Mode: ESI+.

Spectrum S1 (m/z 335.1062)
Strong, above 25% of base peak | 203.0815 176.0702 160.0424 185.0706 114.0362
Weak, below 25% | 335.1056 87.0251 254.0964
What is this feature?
Tentatively Penicillin G, CC1(C)SC2C(NC(=O)Cc3ccccc3)C(=O)N2C1C(=O)O or a related isomer (C16H18N2O4S, [M+H]+). (p = 0.55). Retention 313 s.
Peak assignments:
335.1056 = C16H19N2O4S+ (precursor)
203.0815 = C11H11N2O2+
185.0706 = C11H9N2O+
176.0702 = C10H10NO2+
160.0424 = C6H10NO2S+
114.0362 = C5H8NS+
87.0251 = C4H7S+
Chance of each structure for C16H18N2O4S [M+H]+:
Penicillin G, CC1(C)SC2C(NC(=O)Cc3ccccc3)C(=O)N2C1C(=O)O, p=0.55
benzylpenillic acid, CC1(C)SC2C(C(=O)O)N=C(Cc3ccccc3)N2C1C(=O)O, p=0.03
something else, p=0.42

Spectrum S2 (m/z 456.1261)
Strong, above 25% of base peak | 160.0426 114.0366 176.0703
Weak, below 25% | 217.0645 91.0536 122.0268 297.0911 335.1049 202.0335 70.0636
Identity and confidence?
Tentatively benzylpenicilloyl-cysteine, CC1(C)SC(C(NC(=O)Cc2ccccc2)C(=O)NC(CS)C(=O)O)NC1C(=O)O or a related isomer (C19H25N3O6S2, [M+H]+). Likely class: Carboxylic acids and derivatives. (p = 0.59). Retention 383 s.
Peak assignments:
335.1049 = C16H19N2O4S+
297.0911 = C13H17N2O4S+
176.0703 = C10H10NO2+
160.0426 = C6H10NO2S+
122.0268 = C3H8NO2S+
114.0366 = C5H8NS+
91.0536 = C7H7+
Chance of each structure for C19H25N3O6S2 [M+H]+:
benzylpenicilloyl-cysteine, CC1(C)SC(C(NC(=O)Cc2ccccc2)C(=O)NC(CS)C(=O)O)NC1C(=O)O, p=0.59
something else, p=0.41

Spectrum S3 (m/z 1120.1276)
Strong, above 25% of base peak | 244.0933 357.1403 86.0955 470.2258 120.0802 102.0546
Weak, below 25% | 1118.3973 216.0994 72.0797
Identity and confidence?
Small ions: 102.0546 C4H8NO2+, 86.0955 C5H12N+, 72.0797 C4H10N+. Retention 555 s.

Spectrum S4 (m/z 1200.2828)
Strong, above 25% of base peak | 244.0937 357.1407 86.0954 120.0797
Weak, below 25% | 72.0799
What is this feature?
Small ions: 86.0954 C5H12N+, 72.0799 C4H10N+. Retention 556 s.

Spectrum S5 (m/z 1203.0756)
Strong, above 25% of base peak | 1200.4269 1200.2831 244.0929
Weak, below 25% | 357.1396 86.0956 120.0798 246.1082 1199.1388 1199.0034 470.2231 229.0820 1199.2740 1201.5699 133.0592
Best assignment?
Small ions: 86.0956 C5H12N+. Retention 557 s.

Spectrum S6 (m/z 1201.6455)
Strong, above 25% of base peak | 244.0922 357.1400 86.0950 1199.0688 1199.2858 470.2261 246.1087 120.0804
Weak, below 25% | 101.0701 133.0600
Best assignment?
Small ions: 120.0804 C8H10N+, 101.0701 C4H9N2O+. Retention 558 s.

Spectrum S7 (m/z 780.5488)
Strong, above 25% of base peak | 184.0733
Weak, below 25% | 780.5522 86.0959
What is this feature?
Likely formula C44H78NO8P ([M+H]+, ion C44H79NO8P+). Likely class: Glycerophospholipids. (p = 0.97). Retention 998 s.
Peak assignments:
780.5522 = C44H79NO8P+ (precursor)
184.0733 = C5H15NO4P+
86.0959 = C5H12N+

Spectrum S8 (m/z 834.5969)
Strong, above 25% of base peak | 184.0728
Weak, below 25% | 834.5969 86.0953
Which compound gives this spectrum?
Likely the lipid PC 40:6 (C48H84NO8P, [M+H]+). (p = 0.84). Retention 1163 s.
Peak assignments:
834.5969 = C48H85NO8P+ (precursor)
184.0728 = C5H15NO4P+

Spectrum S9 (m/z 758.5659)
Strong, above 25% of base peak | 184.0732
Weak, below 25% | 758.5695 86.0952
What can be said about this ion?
Likely the lipid PC 34:2 (C42H80NO8P, [M+H]+). (p = 0.88). Retention 1228 s.
Peak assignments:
758.5695 = C42H81NO8P+ (precursor)
184.0732 = C5H15NO4P+

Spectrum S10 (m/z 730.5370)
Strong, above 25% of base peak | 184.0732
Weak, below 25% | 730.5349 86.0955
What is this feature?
Likely formula C40H76NO8P ([M+H]+, ion C40H77NO8P+). Likely class: Glycerophospholipids. (p = 0.88). Retention 1229 s.
Peak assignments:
730.5349 = C40H77NO8P+ (precursor)
184.0732 = C5H15NO4P+
86.0955 = C5H12N+

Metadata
Species: Mus musculus
Mass spectrometer: impact II
Preparation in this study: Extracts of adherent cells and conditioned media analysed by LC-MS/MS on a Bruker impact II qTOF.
This injection: strain: RAW264.7; material: cells; treatment: unexposed control; time: 24 h post exposure
Dataset: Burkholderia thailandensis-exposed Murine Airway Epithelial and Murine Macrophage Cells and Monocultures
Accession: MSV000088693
